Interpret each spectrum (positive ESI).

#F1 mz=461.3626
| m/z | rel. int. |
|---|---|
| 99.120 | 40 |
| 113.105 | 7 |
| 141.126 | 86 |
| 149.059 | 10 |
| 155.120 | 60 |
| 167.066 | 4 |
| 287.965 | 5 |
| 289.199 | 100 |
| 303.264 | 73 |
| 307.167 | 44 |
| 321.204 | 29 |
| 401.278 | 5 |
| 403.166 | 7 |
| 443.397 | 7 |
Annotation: Tentative composition C29H49O4+. Another ion of the same compound would help confirm this. Some main peaks are unassigned, so the spectrum may be mixed. tR 29.6 min.

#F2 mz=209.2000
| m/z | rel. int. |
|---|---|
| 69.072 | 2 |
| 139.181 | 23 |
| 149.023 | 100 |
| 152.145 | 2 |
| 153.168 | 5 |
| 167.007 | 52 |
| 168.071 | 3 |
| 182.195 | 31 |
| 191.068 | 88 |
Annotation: Tentative composition C13H25N2+. A better scan would help confirm this. Some main peaks are unassigned, so the spectrum may be mixed. tR 29.7 min.

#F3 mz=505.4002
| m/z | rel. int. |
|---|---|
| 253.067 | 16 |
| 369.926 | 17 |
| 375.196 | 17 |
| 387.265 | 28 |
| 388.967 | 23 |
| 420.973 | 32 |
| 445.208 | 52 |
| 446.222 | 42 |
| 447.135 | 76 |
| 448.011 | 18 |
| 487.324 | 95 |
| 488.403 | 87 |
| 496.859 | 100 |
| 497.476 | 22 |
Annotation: Tentative composition C30H53N2O4+. A better scan would help confirm this. Some main peaks are unassigned, so the spectrum may be mixed. tR 29.8 min.

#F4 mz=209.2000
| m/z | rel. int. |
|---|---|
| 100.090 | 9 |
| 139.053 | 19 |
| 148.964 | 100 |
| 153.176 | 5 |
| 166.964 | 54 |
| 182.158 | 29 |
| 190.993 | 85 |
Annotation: Tentative composition C13H25N2+. A better scan would help confirm this. Some main peaks are unassigned, so the spectrum may be mixed. tR 29.9 min.

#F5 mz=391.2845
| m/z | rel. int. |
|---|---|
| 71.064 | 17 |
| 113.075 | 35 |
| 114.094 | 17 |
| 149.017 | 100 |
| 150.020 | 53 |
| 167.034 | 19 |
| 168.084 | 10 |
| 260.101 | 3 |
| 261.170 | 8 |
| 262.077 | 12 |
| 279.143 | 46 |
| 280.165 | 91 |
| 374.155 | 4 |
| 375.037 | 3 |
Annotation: Tentative composition C24H39O4+. Some main peaks are unassigned, so the spectrum may be mixed. tR 29.9 min.

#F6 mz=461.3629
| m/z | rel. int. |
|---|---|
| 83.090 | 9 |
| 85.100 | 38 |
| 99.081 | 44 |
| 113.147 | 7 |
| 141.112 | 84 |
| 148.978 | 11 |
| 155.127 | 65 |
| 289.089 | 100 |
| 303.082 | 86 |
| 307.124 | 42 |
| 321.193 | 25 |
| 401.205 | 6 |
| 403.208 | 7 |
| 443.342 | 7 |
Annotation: Tentative composition C29H49O4+. Another ion of the same compound would help confirm this. Some main peaks are unassigned, so the spectrum may be mixed. tR 29.9 min.

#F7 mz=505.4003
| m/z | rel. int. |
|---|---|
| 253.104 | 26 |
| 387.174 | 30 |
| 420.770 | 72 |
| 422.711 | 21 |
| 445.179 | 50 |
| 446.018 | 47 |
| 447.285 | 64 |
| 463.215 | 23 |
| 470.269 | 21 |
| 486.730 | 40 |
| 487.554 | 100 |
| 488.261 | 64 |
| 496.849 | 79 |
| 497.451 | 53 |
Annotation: Tentative composition C30H53N2O4+. A better scan would help confirm this. Some main peaks are unassigned, so the spectrum may be mixed. tR 30.0 min.

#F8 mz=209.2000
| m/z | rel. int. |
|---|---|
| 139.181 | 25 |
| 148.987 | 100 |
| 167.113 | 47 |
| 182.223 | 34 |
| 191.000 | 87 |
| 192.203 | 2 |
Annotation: Likely siloxane background ion. A better scan would help confirm this. tR 30.3 min.

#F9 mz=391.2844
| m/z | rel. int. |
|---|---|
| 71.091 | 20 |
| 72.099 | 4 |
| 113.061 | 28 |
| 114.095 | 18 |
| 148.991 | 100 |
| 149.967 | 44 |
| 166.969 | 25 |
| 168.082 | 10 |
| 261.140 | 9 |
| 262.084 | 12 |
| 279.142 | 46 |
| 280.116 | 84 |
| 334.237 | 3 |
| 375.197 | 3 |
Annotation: Tentative composition C24H39O4+. Some main peaks are unassigned, so the spectrum may be mixed. tR 30.3 min.

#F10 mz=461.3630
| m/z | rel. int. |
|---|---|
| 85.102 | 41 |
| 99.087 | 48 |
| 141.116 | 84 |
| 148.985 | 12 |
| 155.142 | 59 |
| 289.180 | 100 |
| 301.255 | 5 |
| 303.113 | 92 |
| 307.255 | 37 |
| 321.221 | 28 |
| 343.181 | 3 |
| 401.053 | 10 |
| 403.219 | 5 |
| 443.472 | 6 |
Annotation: Tentative composition C29H49O4+. Some main peaks are unassigned, so the spectrum may be mixed. tR 30.3 min.

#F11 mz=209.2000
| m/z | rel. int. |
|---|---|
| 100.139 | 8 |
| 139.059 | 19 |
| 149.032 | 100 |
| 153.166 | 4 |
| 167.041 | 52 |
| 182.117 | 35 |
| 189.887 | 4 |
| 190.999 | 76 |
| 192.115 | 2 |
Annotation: Likely siloxane background ion. A better scan would help confirm this. tR 30.4 min.

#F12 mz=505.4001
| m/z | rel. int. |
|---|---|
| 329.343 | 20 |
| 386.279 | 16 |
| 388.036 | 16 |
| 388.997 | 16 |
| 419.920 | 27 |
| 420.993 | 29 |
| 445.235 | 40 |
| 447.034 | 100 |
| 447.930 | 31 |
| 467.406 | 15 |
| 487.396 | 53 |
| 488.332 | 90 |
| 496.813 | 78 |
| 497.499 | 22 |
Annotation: Tentative composition C30H53N2O4+. A better scan would help confirm this. Some main peaks are unassigned, so the spectrum may be mixed. tR 30.6 min.

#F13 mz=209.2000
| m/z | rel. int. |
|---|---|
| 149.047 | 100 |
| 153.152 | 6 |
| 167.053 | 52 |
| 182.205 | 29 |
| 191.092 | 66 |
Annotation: Likely siloxane background ion. tR 30.6 min.

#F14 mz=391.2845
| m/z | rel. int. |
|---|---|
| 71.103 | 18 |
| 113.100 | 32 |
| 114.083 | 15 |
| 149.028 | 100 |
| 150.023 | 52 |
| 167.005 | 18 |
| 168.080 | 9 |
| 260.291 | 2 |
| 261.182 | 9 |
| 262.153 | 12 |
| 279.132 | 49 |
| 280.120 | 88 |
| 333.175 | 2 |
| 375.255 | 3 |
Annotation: Tentative composition C24H39O4+. Some main peaks are unassigned, so the spectrum may be mixed. tR 30.6 min.

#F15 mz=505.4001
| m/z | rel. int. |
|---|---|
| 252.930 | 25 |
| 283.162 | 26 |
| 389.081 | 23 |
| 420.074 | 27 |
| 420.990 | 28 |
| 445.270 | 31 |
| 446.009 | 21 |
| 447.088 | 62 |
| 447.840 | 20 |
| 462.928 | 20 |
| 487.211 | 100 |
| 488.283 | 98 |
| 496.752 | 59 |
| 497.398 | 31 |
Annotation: Tentative composition C30H53N2O4+. A better scan would help confirm this. Some main peaks are unassigned, so the spectrum may be mixed. tR 30.7 min.

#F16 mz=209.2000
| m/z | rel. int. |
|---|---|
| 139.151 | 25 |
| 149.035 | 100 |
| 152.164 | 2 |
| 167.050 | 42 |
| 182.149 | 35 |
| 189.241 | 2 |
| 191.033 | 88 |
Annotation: Likely siloxane background ion. A better scan would help confirm this. tR 30.9 min.

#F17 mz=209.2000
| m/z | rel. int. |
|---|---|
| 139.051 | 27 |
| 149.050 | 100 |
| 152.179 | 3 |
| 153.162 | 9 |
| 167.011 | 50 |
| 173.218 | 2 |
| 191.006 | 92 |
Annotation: Likely siloxane background ion. tR 31.1 min.

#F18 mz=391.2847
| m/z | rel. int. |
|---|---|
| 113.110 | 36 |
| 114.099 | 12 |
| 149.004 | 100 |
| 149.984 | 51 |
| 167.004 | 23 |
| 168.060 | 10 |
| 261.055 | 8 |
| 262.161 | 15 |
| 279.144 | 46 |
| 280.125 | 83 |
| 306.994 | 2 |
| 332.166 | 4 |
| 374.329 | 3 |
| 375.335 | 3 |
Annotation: Tentative composition C24H39O4+. A better scan would help confirm this. Some main peaks are unassigned, so the spectrum may be mixed. tR 31.3 min.

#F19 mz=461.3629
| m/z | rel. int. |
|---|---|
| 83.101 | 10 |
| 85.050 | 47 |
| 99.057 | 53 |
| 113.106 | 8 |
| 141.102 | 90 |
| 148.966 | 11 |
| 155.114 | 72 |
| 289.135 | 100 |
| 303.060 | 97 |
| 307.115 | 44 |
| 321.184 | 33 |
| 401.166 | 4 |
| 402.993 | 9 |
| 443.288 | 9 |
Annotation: Tentative composition C29H49O4+. Another ion of the same compound would help confirm this. Some main peaks are unassigned, so the spectrum may be mixed. tR 31.5 min.

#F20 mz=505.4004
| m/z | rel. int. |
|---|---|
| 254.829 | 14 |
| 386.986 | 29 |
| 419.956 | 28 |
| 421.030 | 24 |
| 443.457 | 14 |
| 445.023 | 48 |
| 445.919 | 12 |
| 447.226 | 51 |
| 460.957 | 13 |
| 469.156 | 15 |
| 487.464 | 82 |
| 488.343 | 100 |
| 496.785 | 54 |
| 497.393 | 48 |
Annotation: Tentative composition C30H53N2O4+. A better scan would help confirm this. Some main peaks are unassigned, so the spectrum may be mixed. tR 31.6 min.

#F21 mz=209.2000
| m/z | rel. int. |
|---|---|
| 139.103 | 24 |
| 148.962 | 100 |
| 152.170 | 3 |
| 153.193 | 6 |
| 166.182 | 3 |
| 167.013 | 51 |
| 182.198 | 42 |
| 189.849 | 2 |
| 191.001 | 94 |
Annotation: Tentative composition C13H25N2+. A better scan would help confirm this. Some main peaks are unassigned, so the spectrum may be mixed. tR 31.6 min.

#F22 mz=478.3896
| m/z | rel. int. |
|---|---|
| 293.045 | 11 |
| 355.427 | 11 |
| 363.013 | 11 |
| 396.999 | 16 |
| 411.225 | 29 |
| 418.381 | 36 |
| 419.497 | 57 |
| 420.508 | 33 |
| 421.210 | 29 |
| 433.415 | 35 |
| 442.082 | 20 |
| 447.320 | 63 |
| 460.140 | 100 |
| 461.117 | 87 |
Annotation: Tentative composition C29H52NO4+. A better scan would help confirm this. Some main peaks are unassigned, so the spectrum may be mixed. tR 31.7 min.

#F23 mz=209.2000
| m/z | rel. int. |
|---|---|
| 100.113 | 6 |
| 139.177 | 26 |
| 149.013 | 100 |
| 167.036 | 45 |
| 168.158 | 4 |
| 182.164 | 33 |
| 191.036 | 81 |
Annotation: Tentative composition C13H25N2+. A better scan would help confirm this. Some main peaks are unassigned, so the spectrum may be mixed. tR 31.8 min.

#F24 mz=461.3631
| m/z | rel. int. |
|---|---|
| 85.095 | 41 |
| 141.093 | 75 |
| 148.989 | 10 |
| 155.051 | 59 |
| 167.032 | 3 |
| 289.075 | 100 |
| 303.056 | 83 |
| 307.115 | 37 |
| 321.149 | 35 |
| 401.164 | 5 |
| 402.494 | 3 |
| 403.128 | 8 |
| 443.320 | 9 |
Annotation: Tentative composition C29H49O4+. Another ion of the same compound would help confirm this. Some main peaks are unassigned, so the spectrum may be mixed. tR 31.9 min.

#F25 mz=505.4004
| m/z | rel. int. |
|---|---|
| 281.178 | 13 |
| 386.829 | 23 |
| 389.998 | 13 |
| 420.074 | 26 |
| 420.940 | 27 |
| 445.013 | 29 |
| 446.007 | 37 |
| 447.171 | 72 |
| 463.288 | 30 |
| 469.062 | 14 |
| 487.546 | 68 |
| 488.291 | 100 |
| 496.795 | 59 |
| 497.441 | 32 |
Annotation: Tentative composition C30H53N2O4+. A better scan would help confirm this. Some main peaks are unassigned, so the spectrum may be mixed. tR 32.0 min.

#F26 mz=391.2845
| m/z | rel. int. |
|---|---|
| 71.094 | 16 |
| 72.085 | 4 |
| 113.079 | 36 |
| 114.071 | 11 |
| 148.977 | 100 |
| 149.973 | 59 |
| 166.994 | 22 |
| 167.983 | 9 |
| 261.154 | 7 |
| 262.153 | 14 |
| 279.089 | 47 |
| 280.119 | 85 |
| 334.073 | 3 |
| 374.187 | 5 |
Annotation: Tentative composition C24H39O4+. A better scan would help confirm this. Some main peaks are unassigned, so the spectrum may be mixed. tR 32.0 min.

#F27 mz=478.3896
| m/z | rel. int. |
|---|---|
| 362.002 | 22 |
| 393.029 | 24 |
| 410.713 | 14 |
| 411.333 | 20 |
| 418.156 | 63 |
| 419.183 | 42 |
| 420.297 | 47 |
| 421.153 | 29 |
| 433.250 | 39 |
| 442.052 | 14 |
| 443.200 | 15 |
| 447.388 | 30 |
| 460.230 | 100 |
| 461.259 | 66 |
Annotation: Tentative composition C29H52NO4+. A better scan would help confirm this. Some main peaks are unassigned, so the spectrum may be mixed. tR 32.1 min.

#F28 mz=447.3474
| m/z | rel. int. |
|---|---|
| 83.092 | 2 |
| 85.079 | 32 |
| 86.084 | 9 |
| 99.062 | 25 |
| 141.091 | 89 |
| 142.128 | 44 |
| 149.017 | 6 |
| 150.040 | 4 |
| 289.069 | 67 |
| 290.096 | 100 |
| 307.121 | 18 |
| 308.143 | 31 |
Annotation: Tentative composition C28H47O4+. A better scan would help confirm this. Some main peaks are unassigned, so the spectrum may be mixed. tR 32.1 min.

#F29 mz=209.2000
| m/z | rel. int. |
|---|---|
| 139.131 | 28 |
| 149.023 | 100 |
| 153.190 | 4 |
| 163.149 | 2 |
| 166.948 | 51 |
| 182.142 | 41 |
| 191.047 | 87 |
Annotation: Tentative composition C13H25N2+. A better scan would help confirm this. Some main peaks are unassigned, so the spectrum may be mixed. tR 32.2 min.

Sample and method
Source: Homo sapiens
MS platform: LTQ Velos ETD
Method: LC-MS/MS lipidomics, positive mode
Material: cerebrospinal fluid
Clinical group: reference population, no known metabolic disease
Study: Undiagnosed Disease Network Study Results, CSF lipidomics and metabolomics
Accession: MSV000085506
